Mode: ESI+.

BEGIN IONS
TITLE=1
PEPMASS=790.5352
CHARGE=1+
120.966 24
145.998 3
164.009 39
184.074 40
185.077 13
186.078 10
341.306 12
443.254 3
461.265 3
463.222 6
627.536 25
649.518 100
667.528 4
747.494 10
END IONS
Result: Ion formula probably C43H78NNaO8P+. Class: Glycerophospholipids. This scan alone may not settle the call. Observed at 1274 s.
Peak assignments: 164.009 C2H8NNaO4P+ | 341.306 C21H41O3+ | 463.222 C23H37NaO6P+ | 747.494 C41H73NaO8P+ (loss of C2H5N)

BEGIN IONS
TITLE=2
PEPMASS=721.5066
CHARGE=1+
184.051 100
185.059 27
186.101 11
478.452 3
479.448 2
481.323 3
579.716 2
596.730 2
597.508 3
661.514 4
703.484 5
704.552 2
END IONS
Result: Ion formula probably C38H73O12+. This scan alone may not settle the call. Observed at 1280 s.

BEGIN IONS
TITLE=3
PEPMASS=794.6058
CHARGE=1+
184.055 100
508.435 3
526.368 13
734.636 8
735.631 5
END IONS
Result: Ion formula probably C46H85NO7P+. This scan alone may not settle the call. Some main peaks are unassigned, so the spectrum may be mixed. Observed at 1293 s.

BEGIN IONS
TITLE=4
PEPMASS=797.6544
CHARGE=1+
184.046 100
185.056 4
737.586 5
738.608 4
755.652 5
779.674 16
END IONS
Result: Ion formula probably C46H90N2O6P+. This scan alone may not settle the call. Some main peaks are unassigned, so the spectrum may be mixed. Observed at 1297 s.

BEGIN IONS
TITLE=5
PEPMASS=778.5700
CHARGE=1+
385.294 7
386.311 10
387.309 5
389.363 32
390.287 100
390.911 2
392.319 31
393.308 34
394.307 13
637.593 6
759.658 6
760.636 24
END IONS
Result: Ion formula probably C45H81NO7P+. This scan alone may not settle the call. Observed at 1300 s.

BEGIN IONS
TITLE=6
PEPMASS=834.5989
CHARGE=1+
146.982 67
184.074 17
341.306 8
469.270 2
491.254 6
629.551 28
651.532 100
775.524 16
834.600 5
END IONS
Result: Ion formula probably C46H86NNaO8P+. Class: Glycerophospholipids. Observed at 1302 s.
Peak assignments: 146.982 C2H5NaO4P+ | 341.306 C21H41O3+ | 491.254 C25H41NaO6P+ | 775.524 C43H77NaO8P+ (loss of C3H9N) | 834.600 C46H86NNaO8P+ precursor

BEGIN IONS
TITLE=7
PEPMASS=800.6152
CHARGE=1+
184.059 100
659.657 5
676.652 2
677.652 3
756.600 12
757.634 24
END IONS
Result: Ion formula probably C45H87NO8P+. Observed at 1303 s.

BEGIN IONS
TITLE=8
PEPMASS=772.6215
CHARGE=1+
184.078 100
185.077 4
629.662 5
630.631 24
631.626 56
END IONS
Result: Ion formula probably C44H87NO7P+. Some main peaks are unassigned, so the spectrum may be mixed. Observed at 1304 s.

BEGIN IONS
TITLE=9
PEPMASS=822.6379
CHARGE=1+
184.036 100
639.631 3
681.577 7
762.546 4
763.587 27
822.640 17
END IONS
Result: Probably PC O-40:5, C48H88NO7P, as [M+H]+. This scan alone may not settle the call. Observed at 1317 s.
Peak assignments: 184.036 C4H11NO5P+ | 763.587 C45H82NO6P+• | 822.640 C48H89NO7P+ precursor

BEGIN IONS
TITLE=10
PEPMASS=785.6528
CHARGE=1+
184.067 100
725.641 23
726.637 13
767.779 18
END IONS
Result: The ion is C45H90N2O6P+. This scan alone may not settle the call. Some main peaks are unassigned, so the spectrum may be mixed. Observed at 1321 s.

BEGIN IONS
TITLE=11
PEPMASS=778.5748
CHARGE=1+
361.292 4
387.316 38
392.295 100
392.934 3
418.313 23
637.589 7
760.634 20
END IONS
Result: Ion formula probably C45H81NO7P+. Class: Glycerophospholipids. Observed at 1321 s.
Peak assignments: 392.295 C27H38NO+ | 418.313 C29H40NO+ | 637.589 C44H77O2+ (loss of CH4NO5P)

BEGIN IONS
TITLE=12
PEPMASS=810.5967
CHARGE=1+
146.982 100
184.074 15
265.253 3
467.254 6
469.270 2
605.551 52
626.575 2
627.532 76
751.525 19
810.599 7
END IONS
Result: Ion formula probably C44H86NNaO8P+. This scan alone may not settle the call. Observed at 1329 s.
Peak assignments: 146.982 C2H5NaO4P+ | 467.254 C23H41NaO6P+ | 751.525 C41H77NaO8P+ (loss of C3H9N) | 810.599 C44H86NNaO8P+ precursor

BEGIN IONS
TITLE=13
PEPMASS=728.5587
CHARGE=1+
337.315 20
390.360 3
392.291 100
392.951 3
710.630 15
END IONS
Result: Ion formula probably C41H79NO7P+. Class: Glycerophospholipids. Observed at 1330 s.
Peak assignments: 392.291 C20H43NO4P+

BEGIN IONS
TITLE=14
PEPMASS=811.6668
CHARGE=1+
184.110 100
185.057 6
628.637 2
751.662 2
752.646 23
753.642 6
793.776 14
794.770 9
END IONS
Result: A weak lead: SM 42:3;O2, C47H91N2O6P, [M+H]+. This scan alone may not settle the call. Observed at 1331 s.
Peak assignments: 184.110 C6H19NO3P+ | 185.057 C5H14O5P+

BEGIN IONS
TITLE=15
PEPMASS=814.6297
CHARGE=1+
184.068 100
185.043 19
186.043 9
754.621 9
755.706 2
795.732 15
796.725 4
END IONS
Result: Ion formula probably C46H89NO8P+. This scan alone may not settle the call. Some main peaks are unassigned, so the spectrum may be mixed. Observed at 1331 s.

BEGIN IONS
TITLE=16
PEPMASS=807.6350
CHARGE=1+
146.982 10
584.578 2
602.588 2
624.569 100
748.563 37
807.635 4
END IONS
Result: A weak lead: SM 40:2;O2, C45H89N2O6P, [M+Na]+. Observed at 1340 s.
Peak assignments: 146.982 C2H5NaO4P+ | 748.563 C42H80NNaO6P+ (loss of C3H9N) | 807.635 C45H89N2NaO6P+ precursor

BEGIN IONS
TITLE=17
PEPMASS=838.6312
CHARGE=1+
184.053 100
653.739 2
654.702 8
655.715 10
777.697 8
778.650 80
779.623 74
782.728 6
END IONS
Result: Ion formula probably C48H89NO8P+. This scan alone may not settle the call. Observed at 1340 s.

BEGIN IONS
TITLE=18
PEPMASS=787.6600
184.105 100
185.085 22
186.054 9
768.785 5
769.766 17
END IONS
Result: Ion formula probably C45H90N2O6P+. What was isolated is the M+2 isotope of that ion. Observed at 1344 s.

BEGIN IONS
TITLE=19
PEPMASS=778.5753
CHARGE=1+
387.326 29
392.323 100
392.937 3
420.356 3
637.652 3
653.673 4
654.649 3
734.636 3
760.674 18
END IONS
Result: Ion formula probably C45H81NO7P+. This scan alone may not settle the call. Observed at 1349 s.

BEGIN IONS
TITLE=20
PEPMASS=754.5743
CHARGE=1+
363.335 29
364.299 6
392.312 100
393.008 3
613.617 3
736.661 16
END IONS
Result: Ion formula probably C43H81NO7P+. This scan alone may not settle the call. Observed at 1350 s.

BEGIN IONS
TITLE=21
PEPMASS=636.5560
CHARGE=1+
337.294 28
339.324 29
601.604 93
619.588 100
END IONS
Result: Likely inorganic or metal-containing ion. Observed at 1351 s.

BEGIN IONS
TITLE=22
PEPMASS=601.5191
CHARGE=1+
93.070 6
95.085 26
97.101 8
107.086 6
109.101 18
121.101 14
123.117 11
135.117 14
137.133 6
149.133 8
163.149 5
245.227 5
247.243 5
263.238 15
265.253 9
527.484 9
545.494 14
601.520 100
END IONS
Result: Ion formula probably C39H69O4+. Observed at 1352 s.
Peak assignments: 93.070 C7H9+ | 95.085 C7H11+ | 97.101 C7H13+ | 107.086 C8H11+ | 109.101 C8H13+ | 121.101 C9H13+ | 123.117 C9H15+ | 135.117 C10H15+ | 137.133 C10H17+ | 149.133 C11H17+ | 163.149 C12H19+ | 245.227 C18H29+ | 247.243 C18H31+ | 263.238 C18H31O+ | 265.253 C18H33O+ | 527.484 C36H63O2+ (loss of C3H6O2) | 545.494 C36H65O3+ (loss of C3H4O) | 601.520 C39H69O4+ precursor

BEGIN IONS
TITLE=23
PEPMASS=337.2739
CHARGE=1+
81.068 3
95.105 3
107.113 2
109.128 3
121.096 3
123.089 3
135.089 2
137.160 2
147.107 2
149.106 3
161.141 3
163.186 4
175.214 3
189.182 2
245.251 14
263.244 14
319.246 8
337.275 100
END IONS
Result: Ion formula probably C21H37O3+. This scan alone may not settle the call. Observed at 1354 s.

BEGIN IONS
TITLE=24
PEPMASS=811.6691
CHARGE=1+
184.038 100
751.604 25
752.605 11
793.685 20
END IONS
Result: Likely formula C47H91N2O6P ([M+H]+, ion C47H92N2O6P+). Class: Sphingolipids. This scan alone may not settle the call. Observed at 1355 s.
Peak assignments: 184.038 C11H6NO2+ | 751.604 C45H84O6P+ (loss of C2H8N2)

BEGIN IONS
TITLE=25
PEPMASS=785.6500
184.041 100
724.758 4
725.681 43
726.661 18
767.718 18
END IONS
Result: Probably SM 40:2;O2, C45H89N2O6P, as [M+H]+. This scan alone may not settle the call. Observed at 1356 s.

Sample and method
Organism: Homo sapiens
Mass spectrometer: LTQ Velos ETD
Sample: clinical group: undiagnosed disease network participant (proband or relative); method: LC-MS/MS lipidomics positive mode; material: blood plasma
Project: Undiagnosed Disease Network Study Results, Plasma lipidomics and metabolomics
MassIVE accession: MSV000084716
